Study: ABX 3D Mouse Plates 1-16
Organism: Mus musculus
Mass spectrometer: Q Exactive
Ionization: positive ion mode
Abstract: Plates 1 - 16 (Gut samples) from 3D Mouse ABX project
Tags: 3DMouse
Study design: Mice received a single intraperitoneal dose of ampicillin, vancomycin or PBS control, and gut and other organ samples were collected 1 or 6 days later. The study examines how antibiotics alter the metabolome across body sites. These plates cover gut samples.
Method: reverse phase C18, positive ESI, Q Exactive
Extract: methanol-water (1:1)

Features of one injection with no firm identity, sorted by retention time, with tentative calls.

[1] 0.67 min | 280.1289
70.0656=339 C4H8N+ | 72.0812=355 C4H10N+ | 84.0812=233 C5H10N+ loss of C8H8N2O4 | 86.0967=334 C5H12N+ loss of C8H6N2O4 | 87.0555=287 C3H7N2O+ loss of C10H11NO3 | 91.0545=208 C7H7+ loss of C6H11N3O4 | 104.1071=417 C5H14NO+ loss of C8H4N2O3 | 120.0810=999 C8H10N+ loss of C5H8N2O4 | 175.0870=367 C10H11N2O+ loss of C3H7NO3 | 177.1022=232 C10H13N2O+ loss of C3H5NO3 | 200.0711=664 C12H10NO2+ loss of CH8N2O2 | 221.0193=593 | 221.0929=240 C11H13N2O3+ loss of C2H5NO | 246.0760=333
Tentatively asparaginyl-phenylalanine, NC(=O)CC(N)C(=O)NC(Cc1ccccc1)C(=O)O or a related isomer (C13H17N3O4, [M+H]+). Likely class: Carboxylic acids and derivatives. Confidence 0.68.
Structure candidates for C13H17N3O4 [M+H]+, most likely first: asparaginyl-phenylalanine, NC(=O)CC(N)C(=O)NC(Cc1ccccc1)C(=O)O: 68% | something else: 32%

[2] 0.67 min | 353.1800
60.0449=101 C2H6NO+ | 70.0656=511 C4H8N+ | 72.0811=381 C4H10N+ | 84.0446=308 C4H6NO+ | 84.0811=420 C5H10N+ | 86.0967=628 C5H12N+ | 102.0551=195 C4H8NO2+ | 110.0714=274 C5H8N3+ | 120.0809=611 C8H10N+ | 129.1023=447 C6H13N2O+ | 136.0759=98 C8H10NO+ | 177.1023=112 | 240.0964=257 | 353.1802=999 C11H25N6O7+ precursor
Ion formula probably C11H25N6O7+. Possibly formed in the source. Confidence 0.77.

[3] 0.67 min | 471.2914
70.0655=999 C4H8N+ | 72.0812=120 C4H10N+ | 84.0447=146 C4H6NO+ | 84.0812=478 C5H10N+ | 86.0967=378 C5H12N+ | 110.0716=439 C5H8N3+ | 127.0869=346 C6H11N2O+ | 129.1025=732 C6H13N2O+ | 136.0764=86 C8H10NO+ | 155.0812=461 C7H11N2O2+ | 156.0770=118 C6H10N3O2+ | 204.1352=139 C8H18N3O3+ | 244.1660=138 C11H22N3O3+ | 471.2953=265 C21H39N6O6+ precursor
C21H39N6O6+; most likely C21H38N6O6 as [M+H]+. No structure assigned. Likely class: Polypeptides. This scan alone may not settle the call. Confidence 0.86.
Structure candidates for C21H38N6O6 [M+H]+, most likely first: CC(NC(=O)C(N)C(C)C)C(=O)NCC(=O)N1CCCC1C(=O)NC(CCCCN)C(=O)O (in silico): 16% | something else: 84%
